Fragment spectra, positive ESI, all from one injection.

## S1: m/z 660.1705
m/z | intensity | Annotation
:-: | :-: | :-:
70.030 | 26 | C3H4NO+
76.040 | 8 | C2H6NO2+
84.045 | 7 | C4H6NO+
99.056 | 8 | C4H7N2O+
129.066 | 5 | C5H9N2O2+
130.050 | 6 | C5H8NO3+
145.061 | 100 | C5H9N2O3+
149.006 | 6 | C8H5OS+
153.066 | 7 | C7H9N2O2+
163.039 | 16 | C9H7O3+
179.016 | 10 | C9H7O2S+
194.027 | 7 | C9H8NO2S+
195.011 | 22 | C9H7O3S+
199.071 | 9 | C8H11N2O4+
207.011 | 8 | C10H7O3S+
211.071 | 14 | C9H11N2O4+
219.012 | 5 | C11H7O3S+
236.038 | 7 | C11H10NO3S+
264.033 | 32 | C12H10NO4S+
274.103 | 8 | C10H16N3O6+
339.065 | 6 | C14H15N2O6S+
393.075 | 13 | C17H17N2O7S+
468.108 | 8 | C19H22N3O9S+
531.128 | 9 | C21H27N2O12S+
585.138 | 9 | C24H29N2O13S+ loss of C2H5NO2
660.171 | 32 | C26H34N3O15S+ precursor
Identity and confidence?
Ion C26H34N3O15S+, likely [M+H]+ of C26H33N3O15S; structure open. Likely class: Carboxylic acids and derivatives. Energy setting: 27.5.

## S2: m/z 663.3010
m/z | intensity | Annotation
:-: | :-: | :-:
55.055 | 17 | C4H7+
67.055 | 43 | C5H7+
69.071 | 32 | C5H9+
79.055 | 20 | C6H7+
81.071 | 30 | C6H9+
85.029 | 29 | C4H5O2+
91.055 | 17 | C7H7+
93.070 | 23 | C7H9+
95.086 | 34 | C7H11+
96.045 | 100 | 
97.048 | 18 | 
97.065 | 21 | C6H9O+
109.101 | 25 | C8H13+
123.044 | 43 | C7H7O2+
140.071 | 28 | 
173.060 | 38 | C11H9O2+
175.039 | 18 | C10H7O3+
177.055 | 21 | C10H9O3+
189.055 | 20 | C11H9O3+
197.060 | 17 | C13H9O2+
199.076 | 21 | C13H11O2+
201.055 | 27 | C12H9O3+
211.075 | 25 | C14H11O2+
213.055 | 22 | C13H9O3+
215.070 | 19 | C13H11O3+
227.070 | 18 | C14H11O3+
269.118 | 40 | C17H17O3+
271.133 | 54 | C17H19O3+
281.117 | 35 | C18H17O3+
338.140 | 19 | 
339.142 | 35 | 
407.222 | 25 | C26H31O4+
417.206 | 18 | 
435.218 | 44 | C27H31O5+
453.227 | 31 | C27H33O6+
585.211 | 30 | 
Which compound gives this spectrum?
Ion formula probably C34H47O13+. Energy setting: 27.5.

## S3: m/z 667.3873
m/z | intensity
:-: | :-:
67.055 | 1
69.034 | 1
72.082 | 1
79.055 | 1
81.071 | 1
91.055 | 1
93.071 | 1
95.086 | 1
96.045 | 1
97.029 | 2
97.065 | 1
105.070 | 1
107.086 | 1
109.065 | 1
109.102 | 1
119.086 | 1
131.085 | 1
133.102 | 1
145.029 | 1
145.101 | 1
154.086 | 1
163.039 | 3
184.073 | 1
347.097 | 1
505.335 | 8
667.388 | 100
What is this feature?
Neutral losses: C6H10O5 to 505.335. Low-mass fragments fit 154.086 C8H12NO2+, 145.101 C11H13+, 133.102 C10H13+, 131.085 C10H11+, 119.086 C9H11+, 109.102 C8H13+, 109.065 C7H9O+, 107.086 C8H11+, 105.070 C8H9+, 97.065 C6H9O+, 97.029 C5H5O2+, 96.045 C5H6NO+, 95.086 C7H11+, 93.071 C7H9+, 91.055 C7H7+, 81.071 C6H9+, 79.055 C6H7+. Energy setting: 27.5.

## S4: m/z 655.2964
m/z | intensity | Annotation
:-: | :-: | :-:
57.034 | 10 | C3H5O+
67.055 | 6 | C5H7+
71.050 | 48 | C4H7O+
81.071 | 10 | C6H9+
83.050 | 9 | C5H7O+
85.029 | 81 | C4H5O2+
91.055 | 10 | C7H7+
93.071 | 7 | C7H9+
95.086 | 7 | C7H11+
105.070 | 11 | C8H9+
107.086 | 9 | C8H11+
109.102 | 8 | C8H13+
111.044 | 8 | C6H7O2+
117.070 | 6 | C9H9+
119.086 | 10 | C9H11+
129.055 | 22 | C6H9O3+
131.086 | 12 | C10H11+
143.086 | 6 | C11H11+
145.101 | 9 | C11H13+
147.065 | 11 | C6H11O4+
155.086 | 10 | C12H11+
177.091 | 10 | C11H13O2+
181.101 | 6 | C14H13+
183.117 | 7 | C14H15+
209.133 | 7 | C16H17+
211.148 | 6 | C16H19+
239.180 | 9 | C18H23+
267.175 | 46 | C19H23O+
283.169 | 15 | C19H23O2+
285.185 | 100 | C19H25O2+
301.180 | 8 | C19H25O3+
329.175 | 74 | C20H25O4+
347.185 | 53 | C20H27O5+
439.213 | 8 | 
475.233 | 7 | C26H35O8+
493.246 | 6 | 
What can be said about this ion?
Ion C32H47O14+, likely [M+H]+ of C32H46O14; structure open. Likely class: Prenol lipids. Energy setting: 27.5.

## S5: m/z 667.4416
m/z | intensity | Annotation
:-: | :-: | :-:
55.055 | 26 | C4H7+
57.071 | 57 | C4H9+
67.055 | 63 | C5H7+
69.071 | 17 | C5H9+
71.086 | 52 | C5H11+
79.055 | 34 | C6H7+
81.034 | 46 | C5H5O+
81.071 | 62 | C6H9+
83.086 | 29 | C6H11+
85.029 | 23 | C4H5O2+
85.102 | 21 | C6H13+
91.055 | 33 | C7H7+
93.071 | 27 | C7H9+
95.050 | 92 | C6H7O+
95.086 | 52 | C7H11+
105.070 | 21 | C8H9+
107.050 | 25 | C7H7O+
107.086 | 23 | C8H11+
109.102 | 27 | C8H13+
119.086 | 19 | C9H11+
121.065 | 21 | C8H9O+
123.044 | 58 | C7H7O2+
145.101 | 18 | C11H13+
147.044 | 23 | C9H7O2+
163.112 | 25 | C11H15O+
235.133 | 81 | C14H19O3+
259.133 | 32 | C16H19O3+
273.148 | 38 | C17H21O3+
301.144 | 67 | C18H21O4+
313.274 | 100 | C19H37O3+
319.154 | 24 | C18H23O5+
375.180 | 30 | 
393.191 | 22 | C21H29O7+
411.203 | 18 | C21H31O8+
547.399 | 34 | C33H55O6+
613.409 | 34 | C37H57O7+ loss of 3 H2O
What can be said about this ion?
Ion formula probably C37H63O10+. Energy setting: 27.5.

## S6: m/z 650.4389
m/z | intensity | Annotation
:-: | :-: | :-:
60.082 | 6 | C3H10N+
86.097 | 30 | C5H12N+
125.000 | 20 | C2H6O4P+
184.073 | 100 | C5H15NO4P+
650.439 | 10 | C33H65NO9P+ precursor
What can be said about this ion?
Probably PC 25:1;O, C33H65NO9P, as [M]+. Energy setting: 27.5.

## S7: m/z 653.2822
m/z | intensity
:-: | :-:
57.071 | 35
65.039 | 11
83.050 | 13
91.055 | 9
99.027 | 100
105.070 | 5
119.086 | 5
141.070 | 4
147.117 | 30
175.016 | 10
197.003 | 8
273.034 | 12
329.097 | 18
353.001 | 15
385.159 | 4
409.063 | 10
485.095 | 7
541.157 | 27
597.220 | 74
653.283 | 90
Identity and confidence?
Neutral losses: C4H8 to 597.220. Low-mass fragments fit 147.117 C11H15+, 119.086 C9H11+, 105.070 C8H9+, 91.055 C7H7+, 83.050 C5H7O+. Energy setting: 27.5.

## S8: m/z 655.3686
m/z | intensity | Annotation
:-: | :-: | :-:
55.055 | 35 | C4H7+
57.034 | 17 | C3H5O+
67.055 | 78 | C5H7+
69.034 | 20 | C4H5O+
69.071 | 21 | C5H9+
71.050 | 20 | C4H7O+
79.055 | 61 | C6H7+
81.034 | 62 | C5H5O+
81.071 | 66 | C6H9+
83.050 | 28 | C5H7O+
83.086 | 18 | C6H11+
91.055 | 62 | C7H7+
93.070 | 58 | C7H9+
95.050 | 25 | C6H7O+
95.086 | 29 | C7H11+
96.045 | 18 | 
97.029 | 17 | C5H5O2+
97.065 | 15 | C6H9O+
97.102 | 15 | C7H13+
105.070 | 42 | C8H9+
107.086 | 27 | C8H11+
109.101 | 26 | C8H13+
117.070 | 18 | C9H9+
119.086 | 33 | C9H11+
129.070 | 19 | C10H9+
131.086 | 27 | C10H11+
133.101 | 24 | C10H13+
145.101 | 18 | C11H13+
147.117 | 21 | C11H15+
173.045 | 21 | C7H9O5+
281.175 | 22 | C16H25O4+
435.274 | 31 | C25H39O6+
443.279 | 30 | C27H39O5+
461.290 | 100 | C27H41O6+
493.321 | 28 | 
637.358 | 16 | C34H53O11+ loss of H2O
What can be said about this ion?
Ion formula probably C34H55O12+. Energy setting: 27.5.

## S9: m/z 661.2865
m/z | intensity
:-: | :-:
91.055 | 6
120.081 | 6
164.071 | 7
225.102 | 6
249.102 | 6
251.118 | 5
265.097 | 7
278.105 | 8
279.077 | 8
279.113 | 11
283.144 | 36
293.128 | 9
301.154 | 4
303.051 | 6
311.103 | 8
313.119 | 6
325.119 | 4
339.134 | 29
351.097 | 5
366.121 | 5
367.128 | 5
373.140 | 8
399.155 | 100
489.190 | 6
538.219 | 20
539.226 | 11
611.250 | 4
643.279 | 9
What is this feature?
Low-mass fragments fit 120.081 C8H10N+, 91.055 C7H7+. Candidate ion formulas, none certain: C35H41N4O9+ (100% of fragment height). Energy setting: 27.5.

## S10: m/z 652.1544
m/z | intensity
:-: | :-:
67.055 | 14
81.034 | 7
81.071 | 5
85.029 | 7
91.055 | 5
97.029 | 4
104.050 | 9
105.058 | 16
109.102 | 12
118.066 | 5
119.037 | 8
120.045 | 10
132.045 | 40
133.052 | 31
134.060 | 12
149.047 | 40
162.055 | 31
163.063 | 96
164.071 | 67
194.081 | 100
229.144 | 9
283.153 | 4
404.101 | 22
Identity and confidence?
Low-mass fragments fit 109.102 C8H13+, 104.050 C7H6N+, 91.055 C7H7+, 85.029 C4H5O2+. Energy setting: 27.5.

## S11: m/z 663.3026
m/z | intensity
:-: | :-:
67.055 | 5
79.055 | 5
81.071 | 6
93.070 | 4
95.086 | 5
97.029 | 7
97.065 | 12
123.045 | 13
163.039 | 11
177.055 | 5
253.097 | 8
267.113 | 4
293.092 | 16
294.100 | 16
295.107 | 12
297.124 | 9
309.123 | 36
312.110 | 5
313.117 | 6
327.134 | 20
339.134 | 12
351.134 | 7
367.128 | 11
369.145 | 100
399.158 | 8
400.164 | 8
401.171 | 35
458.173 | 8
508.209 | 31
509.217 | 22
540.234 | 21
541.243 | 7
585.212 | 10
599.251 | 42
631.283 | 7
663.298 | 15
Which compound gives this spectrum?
Low-mass fragments fit 123.045 C7H7O2+, 97.065 C6H9O+, 97.029 C5H5O2+. Energy setting: 27.5.

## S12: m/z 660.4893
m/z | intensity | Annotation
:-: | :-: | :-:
55.055 | 7 | C4H7+
57.071 | 39 | C4H9+
59.050 | 21 | C3H7O+
67.055 | 15 | C5H7+
69.071 | 6 | C5H9+
71.086 | 68 | C5H11+
73.065 | 4 | C4H9O+
79.055 | 7 | C6H7+
81.071 | 9 | C6H9+
83.086 | 4 | C6H11+
85.102 | 40 | C6H13+
87.045 | 16 | C4H7O2+
89.060 | 100 | C4H9O2+
91.055 | 7 | C7H7+
93.070 | 8 | C7H9+
103.076 | 6 | C5H11O2+
105.070 | 5 | C8H9+
107.086 | 4 | C8H11+
109.102 | 7 | C8H13+
119.086 | 5 | C9H11+
127.148 | 5 | C9H19+
131.070 | 6 | C6H11O3+
133.086 | 75 | C6H13O3+
175.096 | 5 | C8H15O4+
177.112 | 30 | C8H17O4+
185.191 | 7 | C12H25O+
221.139 | 8 | C10H21O5+
229.144 | 5 | C12H21O4+
229.216 | 5 | C14H29O2+
459.280 | 13 | C20H43O11+
Identity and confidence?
[M+NH4]+ of C32H66O12; a weak lead is CCCCCCCCCCOCCOCCOCCOCCOCCOCCOCCOCCOCCOCCOCCO or something close to it. Likely class: Organooxygen compounds. Energy setting: 27.5.
Possible structures for C32H66O12 [M+NH4]+ (probability): CCCCCCCCCCOCCOCCOCCOCCOCCOCCOCCOCCOCCOCCOCCO 57%; something else 43%

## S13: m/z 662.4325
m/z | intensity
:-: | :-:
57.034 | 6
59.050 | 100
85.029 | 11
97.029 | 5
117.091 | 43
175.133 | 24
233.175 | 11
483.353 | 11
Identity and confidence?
Low-mass fragments fit 117.091 C6H13O2+, 97.029 C5H5O2+, 85.029 C4H5O2+. Energy setting: 27.5.

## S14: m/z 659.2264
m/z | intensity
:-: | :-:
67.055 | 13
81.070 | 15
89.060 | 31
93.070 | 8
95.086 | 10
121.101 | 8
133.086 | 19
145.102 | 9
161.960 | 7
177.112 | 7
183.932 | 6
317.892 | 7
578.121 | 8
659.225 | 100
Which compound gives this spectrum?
Low-mass fragments fit 145.102 C11H13+, 133.086 C6H13O3+, 95.086 C7H11+, 93.070 C7H9+, 89.060 C4H9O2+, 81.070 C6H9+, 67.055 C5H7+. Possible markers: 133.086 (polyethylene glycol unit), 89.060 (polyethylene glycol unit). Energy setting: 27.5.

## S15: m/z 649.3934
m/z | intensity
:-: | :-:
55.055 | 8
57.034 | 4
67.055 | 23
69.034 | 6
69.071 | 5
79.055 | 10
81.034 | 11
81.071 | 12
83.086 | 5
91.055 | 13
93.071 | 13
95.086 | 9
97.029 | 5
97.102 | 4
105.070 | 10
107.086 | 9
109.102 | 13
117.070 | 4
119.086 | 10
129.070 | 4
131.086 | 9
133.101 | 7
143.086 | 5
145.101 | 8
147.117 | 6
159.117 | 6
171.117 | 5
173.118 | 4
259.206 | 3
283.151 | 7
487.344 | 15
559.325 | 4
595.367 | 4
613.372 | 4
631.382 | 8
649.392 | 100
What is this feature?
Neutral losses: 2 H2O to 613.372. Low-mass fragments fit 173.118 C9H17O3+, 171.117 C13H15+, 159.117 C12H15+, 147.117 C11H15+, 145.101 C11H13+, 143.086 C11H11+, 133.101 C10H13+, 131.086 C10H11+, 129.070 C10H9+, 119.086 C9H11+, 117.070 C9H9+, 109.102 C8H13+, 107.086 C8H11+, 105.070 C8H9+, 97.102 C7H13+, 97.029 C5H5O2+, 95.086 C7H11+, 93.071 C7H9+, 91.055 C7H7+, 83.086 C6H11+, 81.034 C5H5O+, 79.055 C6H7+. Possible markers: 91.055 (benzyl or tropylium). Energy setting: 27.5.

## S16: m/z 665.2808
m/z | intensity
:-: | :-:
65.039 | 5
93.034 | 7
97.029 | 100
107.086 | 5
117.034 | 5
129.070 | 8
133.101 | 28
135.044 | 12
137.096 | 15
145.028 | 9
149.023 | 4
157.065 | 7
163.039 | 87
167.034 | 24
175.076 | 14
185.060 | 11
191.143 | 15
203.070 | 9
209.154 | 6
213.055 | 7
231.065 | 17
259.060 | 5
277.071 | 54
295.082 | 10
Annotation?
Candidate ion formulas, none certain: C33H45O14+ (100% of fragment height). If right, neutral C33H44O14, [M+H]+. If C33H45O14+: peaks explained: 295.082 C14H15O7+, 277.071 C14H13O6+, 259.060 C14H11O5+, 231.065 C13H11O4+, 213.055 C13H9O3+, 209.154 C13H21O2+, 203.070 C12H11O3+, 191.143 C13H19O+, 185.060 C12H9O2+, 175.076 C11H11O2+, 167.034 C8H7O4+, 163.039 C9H7O3+, 157.065 C11H9O+, 149.023 C8H5O3+, 145.028 C9H5O2+, 137.096 C9H13O+, 135.044 C8H7O2+, 133.101 C10H13+, 129.070 C10H9+, 117.034 C8H5O+, 107.086 C8H11+, 97.029 C5H5O2+, 93.034 C6H5O+, 65.039 C5H5+. Energy setting: 27.5.

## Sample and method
Species named by the depositors: Coffea arabica
Instrument: Q Exactive
Project: Reference metabolome of Coffea arabica, several tissues, redundant spectra removed
